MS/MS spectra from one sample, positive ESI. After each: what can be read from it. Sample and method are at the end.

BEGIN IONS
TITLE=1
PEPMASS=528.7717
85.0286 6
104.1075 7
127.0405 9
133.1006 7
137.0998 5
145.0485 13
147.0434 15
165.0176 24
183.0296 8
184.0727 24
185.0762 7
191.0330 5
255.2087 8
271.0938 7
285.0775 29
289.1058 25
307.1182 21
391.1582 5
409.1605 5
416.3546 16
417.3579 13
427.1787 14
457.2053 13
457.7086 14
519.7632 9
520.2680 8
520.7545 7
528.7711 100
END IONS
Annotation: Fragments with one fitting formula: 104.1075 C5H14NO+, 85.0286 C4H5O2+. Often a marker: 104.1075 (choline); isomers are possible. Retention time: 4.6 min.

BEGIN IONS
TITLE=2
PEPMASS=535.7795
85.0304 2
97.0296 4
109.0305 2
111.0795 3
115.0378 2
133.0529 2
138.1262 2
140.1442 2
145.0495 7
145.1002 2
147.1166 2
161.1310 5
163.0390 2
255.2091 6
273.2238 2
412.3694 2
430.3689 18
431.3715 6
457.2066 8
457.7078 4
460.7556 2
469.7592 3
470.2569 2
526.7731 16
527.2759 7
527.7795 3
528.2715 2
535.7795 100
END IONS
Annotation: Fragments with one fitting formula: 147.1166 C11H15+, 145.0495 C6H9O4+. Retention time: 4.7 min.

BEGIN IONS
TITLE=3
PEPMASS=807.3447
166.0861 7 C9H12NO2+
204.0659 9 C11H10NO3+
289.1549 4
325.1189 11 C18H17N2O4+
337.1191 22 C19H17N2O4+
338.1223 4
357.1448 7 C19H21N2O5+
448.1874 13 C25H26N3O5+
449.1931 13 C22H29N2O8+
450.2014 16 C25H28N3O5+
451.2047 4
460.1861 13 C26H26N3O5+
461.1924 6
462.2018 4 C26H28N3O5+
478.1986 6
490.1972 41 C27H28N3O6+
491.2035 26 C24H31N2O9+
492.2126 19 C27H30N3O6+
493.2164 6
522.2223 26 C28H32N3O7+
523.2294 17 C25H35N2O10+
524.2345 7
595.2534 8 C33H39O10+
613.2660 100
614.2684 45
615.2725 9
645.2922 39 C35H41N4O8+
646.2959 21 C32H44N3O11+
END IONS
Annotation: [M+H]+ of C41H50N4O13; a weak lead is C=CC1=C(C)C(Cc2[nH]c(C3c4[nH]c(Cc5[nH]c(C=O)c(C)c5CCOC5OC(CO)C(O)C(O)C5O)c(C)c4C(=O)C3C(=O)OC)c(CCC(=O)O)c2C)NC1=O or something close to it. Class: Tetrapyrroles and derivatives. Retention time: 4.7 min.
Possible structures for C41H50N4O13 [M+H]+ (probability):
  C=CC1=C(C)C(Cc2[nH]c(C3c4[nH]c(Cc5[nH]c(C=O)c(C)c5CCOC5OC(CO)C(O)C(O)C5O)c(C)c4C(=O)C3C(=O)OC)c(CCC(=O)O)c2C)NC1=O, p=50%
  other, p=50%

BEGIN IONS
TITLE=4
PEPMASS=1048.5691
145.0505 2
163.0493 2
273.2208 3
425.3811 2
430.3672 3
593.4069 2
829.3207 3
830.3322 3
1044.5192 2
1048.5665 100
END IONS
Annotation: Ion formula probably C51H86NO21+. A better scan would help confirm this. Retention time: 4.7 min.

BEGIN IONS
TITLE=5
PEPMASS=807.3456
166.0868 14 C9H12NO2+
204.0663 11 C11H10NO3+
271.1442 5 C16H19N2O2+
325.1182 18 C18H17N2O4+
337.1191 32 C19H17N2O4+
338.1225 8
357.1455 8 C19H21N2O5+
448.1868 17 C25H26N3O5+
449.1938 16 C25H27N3O5+•
450.2029 23 C25H28N3O5+
451.2059 7
460.1883 16
461.1927 9 C23H29N2O8+
462.1989 6
478.1978 6 C26H28N3O6+
490.1983 54 C27H28N3O6+
491.2032 36 C24H31N2O9+
492.2116 25 C27H30N3O6+
493.2177 10
522.2236 24 C28H32N3O7+
523.2298 17 C25H35N2O10+
524.2363 7
595.2537 6
613.2661 100
614.2693 47
615.2722 8
645.2925 33 C35H41N4O8+
646.2951 16
END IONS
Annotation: [M+H]+ of C41H50N4O13; a weak lead is C=CC1=C(C)C(Cc2[nH]c(C3c4[nH]c(Cc5[nH]c(C=O)c(C)c5CCOC5OC(CO)C(O)C(O)C5O)c(C)c4C(=O)C3C(=O)OC)c(CCC(=O)O)c2C)NC1=O or something close to it. Class: Tetrapyrroles and derivatives. Retention time: 4.8 min.
Possible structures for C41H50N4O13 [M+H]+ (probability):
  C=CC1=C(C)C(Cc2[nH]c(C3c4[nH]c(Cc5[nH]c(C=O)c(C)c5CCOC5OC(CO)C(O)C(O)C5O)c(C)c4C(=O)C3C(=O)OC)c(CCC(=O)O)c2C)NC1=O, p=50%
  other, p=50%

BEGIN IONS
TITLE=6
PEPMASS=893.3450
166.0871 9 C9H12NO2+
271.1458 7
289.1534 6
325.1166 9
337.1165 12 C16H19NO7+•
448.1888 9
450.2055 9
460.1868 13 C26H26N3O5+
462.2016 6 C26H28N3O5+
478.1903 6
490.1985 36
491.2021 16
492.2043 13 C16H34N3O14+
522.2208 28 C25H34N2O10+•
523.2311 19 C28H33N3O7+•
524.2319 6
613.2652 100
614.2665 42
615.2681 7
645.2924 72
646.2946 39
738.2481 6
739.2543 6
740.2629 6
771.2921 5
861.3206 10 C43H49N4O15+ (CH4O lost)
862.3190 10
893.3448 7 precursor
END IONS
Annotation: Ion C44H53N4O16+, likely [M+H]+ of C44H52N4O16; structure open. Retention time: 4.8 min.
Possible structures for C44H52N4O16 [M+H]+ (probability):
  C=CC1=C(C)C(Cc2[nH]c(C3c4[nH]c(Cc5[nH]c(C=O)c(C)c5CCOC5OC(COC(=O)CC(=O)O)C(O)C(O)C5O)c(C)c4C(=O)C3C(=O)OC)c(CCC(=O)O)c2C)NC1=O (in silico), p=15%
  other, p=85%

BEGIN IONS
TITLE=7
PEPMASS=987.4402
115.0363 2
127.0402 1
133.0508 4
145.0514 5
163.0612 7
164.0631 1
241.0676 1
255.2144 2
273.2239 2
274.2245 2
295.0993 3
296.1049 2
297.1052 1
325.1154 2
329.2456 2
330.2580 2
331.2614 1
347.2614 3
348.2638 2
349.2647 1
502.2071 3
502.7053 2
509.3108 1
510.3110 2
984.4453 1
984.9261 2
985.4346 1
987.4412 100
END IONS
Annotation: The ion is C45H72NaO22+. This ion alone may not settle the call. Retention time: 5.0 min.

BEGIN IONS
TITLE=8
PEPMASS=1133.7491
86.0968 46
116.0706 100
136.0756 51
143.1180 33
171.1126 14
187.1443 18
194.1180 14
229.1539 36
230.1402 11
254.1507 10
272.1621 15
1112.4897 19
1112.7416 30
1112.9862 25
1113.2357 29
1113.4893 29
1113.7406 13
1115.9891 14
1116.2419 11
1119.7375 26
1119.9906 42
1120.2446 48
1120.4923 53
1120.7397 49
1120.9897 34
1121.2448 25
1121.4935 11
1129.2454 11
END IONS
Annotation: Precursor loses HF to 1113.7406. Fragments with one fitting formula: 171.1126 C8H15N2O2+, 143.1180 C7H15N2O+, 136.0756 C8H10NO+, 116.0706 C5H10NO2+, 86.0968 C5H12N+. Often a marker: 136.0756 (tyrosine immonium), 86.0968 (leucine or isoleucine immonium); isomers are possible. Retention time: 5.1 min.

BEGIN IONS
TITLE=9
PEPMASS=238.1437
108.0810 3
109.0652 9 C7H9O+
119.0884 3
121.0902 4
135.1037 2
136.1123 22 C9H14N+
137.0953 6 C9H13O+
137.1180 2
148.0758 21 C9H10NO+ (C4H10O2 lost)
149.0815 5
150.1278 4 C10H16N+ (C3H4O3 lost)
162.0936 2
178.1234 100 C11H16NO+ (C2H4O2 lost)
179.1263 7
238.1457 8 precursor
END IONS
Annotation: Ion C13H20NO3+, likely [M+H]+ of C13H19NO3; structure open. Retention time: 5.4 min.

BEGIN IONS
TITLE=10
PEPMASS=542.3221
83.0867 3
86.0968 8 C5H12N+
93.0738 2
95.0856 4 C7H11+
104.1051 2
109.0974 2
121.1012 2
135.1228 2
137.1313 3
146.9820 100 C2H5NaO4P+
147.9865 3
164.9958 3
240.0996 4
263.2415 2
337.1997 2
337.2755 71
338.2788 15
339.2829 3
359.2556 10 C21H36NaO3+
483.2481 62 C23H41NaO7P+ (C3H9N lost)
484.2512 18
485.2581 2
542.3219 25 precursor
END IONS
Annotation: Ion C26H50NNaO7P+, likely [M+Na]+ of C26H50NO7P; structure open. Class: Glycerophospholipids. Retention time: 6.7 min.

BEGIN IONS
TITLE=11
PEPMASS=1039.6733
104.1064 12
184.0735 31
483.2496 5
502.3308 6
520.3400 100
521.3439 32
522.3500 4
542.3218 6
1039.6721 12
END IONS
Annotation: Ion formula probably C52H101N2O14P2+. Some main peaks are unassigned, so the spectrum may be mixed. Retention time: 6.8 min.

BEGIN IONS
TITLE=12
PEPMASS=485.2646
81.0703 5 C6H9+
95.0868 6
97.1021 2
107.0875 3
109.1008 6 C8H13+
119.0854 2
123.1162 5 C9H15+
133.1017 3
135.1178 3
137.1322 2
147.1152 3
148.9972 100 C2H7NaO4P+
150.0005 4
161.1327 2
167.0101 4
223.0343 6 C5H13NaO6P+
263.2373 3
337.2735 73 C21H37O3+
338.2777 21
339.2812 3
359.2547 4
377.2664 4
485.2640 43 precursor
END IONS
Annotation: [M+Na]+ of C23H43O7P; a weak lead is CCCCCC=CCC=CCCCCCCCC(=O)OCC(O)COP(=O)(O)OCC or something close to it. Class: Glycerophospholipids. Retention time: 7.4 min.
Possible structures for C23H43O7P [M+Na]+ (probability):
  CCCCCC=CCC=CCCCCCCCC(=O)OCC(O)COP(=O)(O)OCC, p=35%
  CCCCCC=CCC=CCCCCCCCC(=O)OCC(O)COP(=O)(OC)OC (in silico), p=7%
  other, p=58%

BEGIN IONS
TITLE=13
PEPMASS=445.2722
98.9829 30
125.1289 7
154.9870 5
155.0108 100 C3H8O5P+
183.0418 46 C5H12O5P+
END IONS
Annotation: Ion formula probably C23H42O6P+. This ion alone may not settle the call. Retention time: 7.4 min.

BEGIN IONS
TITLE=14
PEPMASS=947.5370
148.9958 20
203.0514 3
337.2739 14 C21H37O3+
485.2638 100 C23H43NaO7P+
486.2677 30
487.2617 4
507.2505 4
508.2448 3
END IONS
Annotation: Ion formula probably C46H86NaO14P2+. Retention time: 7.4 min.

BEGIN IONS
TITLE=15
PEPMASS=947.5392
148.9980 19 C2H7NaO4P+
337.2758 7
485.2636 100 C23H43NaO7P+
486.2687 24
487.2659 5
507.2463 16
508.2417 6
END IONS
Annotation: Ion formula probably C46H86NaO14P2+. Retention time: 7.5 min.

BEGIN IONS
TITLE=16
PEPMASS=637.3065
147.1198 5
239.0456 5
337.0242 35 C11H15O8P2+
338.0253 4
393.0864 31 C15H23O8P2+
394.0913 8
469.1219 5
525.1804 29 C25H35O8P2+
526.1793 11
581.2416 100 C29H43O8P2+ (C4H8 lost)
582.2487 35
583.2543 8
637.3029 40 precursor
END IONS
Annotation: Ion formula probably C33H51O8P2+. Retention time: 8.7 min.
Possible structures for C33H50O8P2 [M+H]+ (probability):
  CC(C)(C)c1ccc(OP2(=O)OCC3(CO2)COP(=O)(Oc2ccc(C(C)(C)C)cc2C(C)(C)C)OC3)c(C(C)(C)C)c1, p=47%
  other, p=53%

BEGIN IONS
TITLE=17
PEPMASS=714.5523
123.1120 4
245.2248 6
250.2542 11
262.2522 100 C18H32N+
263.2556 26
264.2680 5 C18H34N+
272.2637 7
280.2644 10 C18H34NO+
504.4781 6 C33H62NO2+
516.4742 22
517.4771 5
518.4855 4
534.4823 17
535.4929 8
696.5463 8
END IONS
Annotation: A weak lead: HexCer 34:2;O3, C40H75NO9, [M+H]+. Retention time: 9.9 min.

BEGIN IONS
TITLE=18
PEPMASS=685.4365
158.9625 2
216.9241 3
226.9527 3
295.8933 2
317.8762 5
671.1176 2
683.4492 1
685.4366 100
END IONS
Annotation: The ion is C42H63NaO4P+. This ion alone may not settle the call. Retention time: 11.7 min.

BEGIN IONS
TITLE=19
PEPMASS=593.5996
226.9573 5
309.3286 18
310.3112 100 C20H40NO+
311.3140 26
327.3391 23
328.3387 6
338.3403 3
368.9516 3
593.6072 4
END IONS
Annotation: [M+H]+ of C38H76N2O2; a weak lead is CCCCCCCCCCCCCCCCCC(=O)NCCNC(=O)CCCCCCCCCCCCCCCCC or something close to it. A better scan would help confirm this. Retention time: 11.9 min.
Possible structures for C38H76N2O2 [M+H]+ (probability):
  CCCCCCCCCCCCCCCCCC(=O)NCCNC(=O)CCCCCCCCCCCCCCCCC, p=62%
  other, p=38%

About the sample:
Source given for the study: food metagenome
MS platform: maXis
Time: Day 1
Material: tomato
Method: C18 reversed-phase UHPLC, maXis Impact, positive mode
Extract: ethanol
Dataset: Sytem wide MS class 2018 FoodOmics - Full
